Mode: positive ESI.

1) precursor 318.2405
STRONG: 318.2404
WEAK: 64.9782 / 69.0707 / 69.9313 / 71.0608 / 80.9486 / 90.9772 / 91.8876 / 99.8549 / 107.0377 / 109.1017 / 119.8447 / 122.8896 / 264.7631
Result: Best ion formula, uncertain: C18H33NNaO2+. This ion alone may not settle the call. Retention time: 4.9 min.

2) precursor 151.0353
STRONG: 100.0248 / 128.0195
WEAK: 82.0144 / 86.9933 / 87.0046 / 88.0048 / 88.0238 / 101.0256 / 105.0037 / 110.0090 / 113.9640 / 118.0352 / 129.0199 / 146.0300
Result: Probably not a sample metabolite as such: magnesium adduct ion, MgC5H7N2O2+. (p = 0.79). Retention time: 5.0 min.

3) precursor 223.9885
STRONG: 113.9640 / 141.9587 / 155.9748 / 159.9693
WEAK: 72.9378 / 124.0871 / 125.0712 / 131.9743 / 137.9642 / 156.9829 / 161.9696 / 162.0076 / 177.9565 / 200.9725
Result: Reads as inorganic or metal-containing ion. (p = 0.80). Retention time: 5.0 min.

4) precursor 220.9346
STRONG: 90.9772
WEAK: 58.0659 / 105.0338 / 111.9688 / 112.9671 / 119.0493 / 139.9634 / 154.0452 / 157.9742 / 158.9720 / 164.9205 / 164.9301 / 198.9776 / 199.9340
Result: Reads as inorganic or metal-containing ion. (p = 0.80). Retention time: 5.0 min.

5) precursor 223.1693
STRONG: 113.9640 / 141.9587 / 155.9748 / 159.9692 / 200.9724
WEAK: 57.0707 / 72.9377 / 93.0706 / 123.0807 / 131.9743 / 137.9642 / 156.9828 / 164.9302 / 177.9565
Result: Ion C14H23O2+, likely [M+H]+ of C14H22O2; structure open. Much of the strong signal is not assigned to this ion. Retention time: 5.0 min.

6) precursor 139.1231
STRONG: 139.1230 [precursor]
WEAK: 56.9430 / 56.9656 / 70.0658 [C4H8N+ (C4H7N lost)] / 72.9378 / 74.0971 [C4H12N+ (C4H3N lost)] / 96.0812 [C6H10N+ (C2H5N lost)] / 97.0765 [C5H9N2+ (C3H6 lost)] / 98.0969 [C6H12N+ (C2H3N lost)] / 111.0920 [C6H11N2+ (C2H4 lost)] / 111.9688 / 113.9640 / 116.9722 / 131.9745
Result: Best ion formula, uncertain: C8H15N2+. This spectrum alone may not be enough to confirm it. (p = 0.78). Retention time: 5.0 min.

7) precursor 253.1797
STRONG: 57.0707 [C4H9+] / 141.0546 [C7H9O3+] / 179.1068 [C11H15O2+ (C4H10O lost)] / 197.1172 [C11H17O3+ (C4H8 lost)]
WEAK: 69.0705 [C5H9+] / 82.9455 / 83.0862 [C6H11+] / 109.1015 [C8H13+] / 123.0442 [C7H7O2+] / 137.0961 [C9H13O+] / 186.9120 / 198.1206 / 212.2373 / 237.1850
Result: Ion C15H25O3+, likely [M+H]+ of C15H24O3; structure open. (p = 0.82). Retention time: 5.0 min.

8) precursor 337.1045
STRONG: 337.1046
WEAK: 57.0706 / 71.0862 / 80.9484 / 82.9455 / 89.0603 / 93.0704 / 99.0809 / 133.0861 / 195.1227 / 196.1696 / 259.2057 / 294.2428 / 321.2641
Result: Best ion formula, uncertain: C18H18NaO5+. This scan alone may not settle the call. Retention time: 5.0 min.

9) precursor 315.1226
STRONG: 149.0598 [C9H9O2+ (piece *CCOC(=O)c1ccccc1)]
WEAK: 57.0707 / 69.0706 [C5H9+] / 71.0863 [C5H11+] / 80.9485 / 81.0705 [C6H9+] / 83.0862 [C6H11+] / 95.0861 [C7H11+] / 97.1016 / 105.0338 [C7H5O+ benzoyl] / 109.1016 [C8H13+] / 121.1014 / 123.1171 / 150.0631
Result: [M+H]+ of C18H18O5, probably Diethylene glycol dibenzoate, O=C(OCCOCCOC(=O)c1ccccc1)c1ccccc1. (p = 0.80). Retention time: 5.1 min.
Structure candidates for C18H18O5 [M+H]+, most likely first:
  Diethylene glycol dibenzoate, O=C(OCCOCCOC(=O)c1ccccc1)c1ccccc1 (80%)
  none of these (20%)

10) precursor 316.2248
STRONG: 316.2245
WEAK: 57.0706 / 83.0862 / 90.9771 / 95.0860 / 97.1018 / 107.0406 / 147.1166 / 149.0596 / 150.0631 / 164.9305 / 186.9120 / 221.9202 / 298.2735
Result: The ion is C18H31NNaO2+. This ion alone may not settle the call. Retention time: 5.1 min.

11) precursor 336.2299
STRONG: 71.0862 [C5H11+] / 89.0603 / 133.0859 / 195.1227 / 321.2638
WEAK: 57.0708 [C4H9+] / 80.9486 / 80.9578 / 85.1019 [C6H13+] / 91.8888 / 103.9307 / 112.0760 [C6H10NO+] / 177.1124 / 274.8855
Result: Best ion formula, uncertain: C18H35KNO2+. This ion alone may not settle the call. (p = 0.62). Retention time: 5.1 min.

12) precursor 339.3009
STRONG: 71.0862 [C5H11+] / 89.0603 / 90.9772 / 133.0860 / 279.2316 / 294.2429 [C18H32NO2+ (C2H7N lost)] / 296.2582
WEAK: 81.0705 [C6H9+] / 95.0860 [C7H11+] / 161.1323 [C12H17+] / 195.1230 / 259.2057 / 277.2165 / 321.2635
Result: Best ion formula, uncertain: C20H39N2O2+. This ion alone may not settle the call. (p = 0.50). Retention time: 5.1 min.

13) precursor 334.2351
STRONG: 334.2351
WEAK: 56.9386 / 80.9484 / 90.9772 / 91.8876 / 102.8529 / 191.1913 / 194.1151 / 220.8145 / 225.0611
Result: Best ion formula, uncertain: C18H33NNaO3+. This ion alone may not settle the call. Retention time: 5.1 min.

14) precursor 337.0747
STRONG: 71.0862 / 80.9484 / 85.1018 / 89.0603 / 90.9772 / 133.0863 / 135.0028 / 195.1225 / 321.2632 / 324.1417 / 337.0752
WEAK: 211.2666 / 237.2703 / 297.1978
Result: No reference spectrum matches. Formula: undetermined. Retention time: 5.1 min.

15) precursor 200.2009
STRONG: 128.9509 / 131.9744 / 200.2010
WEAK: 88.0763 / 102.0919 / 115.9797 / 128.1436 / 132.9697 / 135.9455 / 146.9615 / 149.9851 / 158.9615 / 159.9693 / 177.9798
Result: Ion C12H26NO+, likely [M+H]+ of C12H25NO; structure open. Retention time: 5.1 min.

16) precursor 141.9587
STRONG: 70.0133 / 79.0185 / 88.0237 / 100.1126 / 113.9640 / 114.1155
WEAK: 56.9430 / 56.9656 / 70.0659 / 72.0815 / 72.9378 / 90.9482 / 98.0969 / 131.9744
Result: Probably not a sample metabolite as such: iron adduct ion, FeC3H4NO2+. This scan alone may not settle the call. (p = 0.95). Retention time: 5.2 min.

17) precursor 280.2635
STRONG: 57.0707 [C4H9+] / 67.0550 [C5H7+] / 69.0706 [C5H9+] / 81.0705 [C6H9+] / 83.0861 [C6H11+] / 95.0860 [C7H11+] / 97.1017 [C7H13+] / 109.1015 [C8H13+] / 121.1014 [C9H13+] / 123.1170 [C9H15+] / 133.1013 [C10H13+] / 245.2264 [C18H29+ (H2O + NH3 lost)] / 263.2369 [C18H31O+ (NH3 lost)] / 280.2634 [precursor]
Result: Tentatively the lipid FA 18:2 amide (C18H33NO, [M+H]+). (p = 0.66). Retention time: 5.2 min.

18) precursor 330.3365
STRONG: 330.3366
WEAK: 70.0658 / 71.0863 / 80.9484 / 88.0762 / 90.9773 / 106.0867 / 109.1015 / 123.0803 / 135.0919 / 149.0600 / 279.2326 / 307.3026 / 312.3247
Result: The ion is C20H44NO2+. Retention time: 5.2 min.

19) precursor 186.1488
STRONG: 67.0550 [C5H7+] / 81.0705 [C6H9+] / 85.0654 [C5H9O+] / 119.9755 / 123.1170 [C9H15+ (CH5NO2 lost)] / 133.1013 [C10H13+ (2 H2O + NH3 lost)]
WEAK: 72.0815 / 84.9602 / 116.9520 / 117.9599 / 118.9675 / 134.9620 / 151.1120 [C10H15O+ (H2O + NH3 lost)] / 169.1223 [C10H17O2+ (NH3 lost)]
Result: Ion C10H20NO2+, likely [M+NH4]+ of C10H16O2; structure open. (p = 0.77). Retention time: 5.3 min.

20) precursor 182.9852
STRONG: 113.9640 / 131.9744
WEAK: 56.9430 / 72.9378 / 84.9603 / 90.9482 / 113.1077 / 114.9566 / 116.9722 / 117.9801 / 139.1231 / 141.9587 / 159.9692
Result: Reads as inorganic or metal-containing ion. (p = 0.80). Retention time: 5.3 min.

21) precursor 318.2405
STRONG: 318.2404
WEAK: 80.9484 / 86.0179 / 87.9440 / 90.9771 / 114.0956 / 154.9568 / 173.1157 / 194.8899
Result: The ion is C18H33NNaO2+. This ion alone may not settle the call. Retention time: 5.3 min.

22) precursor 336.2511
STRONG: 220.1309 [C11H19NNaO2+] / 336.2509 [precursor]
WEAK: 80.9485 / 81.0192 / 90.9772 / 140.0684 [C5H11NNaO2+] / 164.9296 / 167.1925 / 221.1340 / 234.1364 / 234.1465 [C12H21NNaO2+] / 260.8215 / 291.7818 / 311.2034
Result: Ion C18H35NNaO3+, likely [M+Na]+ of C18H35NO3; structure open. This scan alone may not settle the call. (p = 0.77). Retention time: 5.3 min.

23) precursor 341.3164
STRONG: 57.0707 [C4H9+] / 109.1016 [C8H13+] / 127.1120 [C8H15O+] / 135.1170 [C10H15+] / 169.1224 [C10H17O2+] / 279.2320 / 296.2584 [C18H34NO2+ (C2H7N lost)]
WEAK: 67.0550 [C5H7+] / 81.0705 [C6H9+] / 95.0861 [C7H11+] / 153.1275 [C10H17O+] / 261.2213 / 280.2352 / 297.2616
Result: Best ion formula, uncertain: C20H41N2O2+. (p = 0.69). Retention time: 5.3 min.

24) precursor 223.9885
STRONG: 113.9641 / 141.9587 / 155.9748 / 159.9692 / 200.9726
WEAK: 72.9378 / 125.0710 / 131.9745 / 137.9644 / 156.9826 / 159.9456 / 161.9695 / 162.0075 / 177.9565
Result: Reads as inorganic or metal-containing ion. (p = 0.80). Retention time: 5.3 min.

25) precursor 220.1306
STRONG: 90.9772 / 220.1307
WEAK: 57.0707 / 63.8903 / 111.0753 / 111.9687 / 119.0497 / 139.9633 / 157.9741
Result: Reads as inorganic or metal-containing ion. (p = 0.80). Retention time: 5.3 min.

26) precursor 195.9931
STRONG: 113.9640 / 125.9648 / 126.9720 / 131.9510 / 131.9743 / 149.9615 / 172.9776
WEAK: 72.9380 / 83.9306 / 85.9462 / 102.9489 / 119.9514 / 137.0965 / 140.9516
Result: Reads as inorganic or metal-containing ion. (p = 0.80). Retention time: 5.3 min.

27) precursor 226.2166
STRONG: 69.0706 [C5H9+] / 83.0861 [C6H11+] / 90.9772 / 97.1017 [C7H13+] / 191.1794 [C14H23+ (H2O + NH3 lost)] / 226.2165 [precursor]
WEAK: 57.0707 [C4H9+] / 81.0705 [C6H9+] / 95.0860 [C7H11+] / 100.0761 [C5H10NO+] / 109.1015 [C8H13+] / 121.1014 [C9H13+] / 135.1169 / 209.1900 [C14H25O+ (NH3 lost)]
Result: The ion is C14H28NO+. (p = 1.00). Retention time: 5.4 min.

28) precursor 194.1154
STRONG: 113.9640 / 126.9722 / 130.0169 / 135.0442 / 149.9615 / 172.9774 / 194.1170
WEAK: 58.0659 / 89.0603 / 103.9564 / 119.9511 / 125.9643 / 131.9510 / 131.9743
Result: Reads as inorganic or metal-containing ion. This scan alone may not settle the call. (p = 0.78). Retention time: 5.4 min.

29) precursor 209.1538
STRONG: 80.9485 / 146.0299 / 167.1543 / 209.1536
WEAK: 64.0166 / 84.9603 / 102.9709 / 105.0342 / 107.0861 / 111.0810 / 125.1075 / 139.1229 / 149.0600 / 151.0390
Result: Best ion formula, uncertain: C13H21O2+. This scan alone may not settle the call. Much of the strong signal is not assigned to this ion. Retention time: 5.4 min.

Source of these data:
Mass spectrometer: Q Exactive
Study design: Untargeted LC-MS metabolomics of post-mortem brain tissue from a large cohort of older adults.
Run type: blank
Project: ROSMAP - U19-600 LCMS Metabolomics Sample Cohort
Tags: brain
Repository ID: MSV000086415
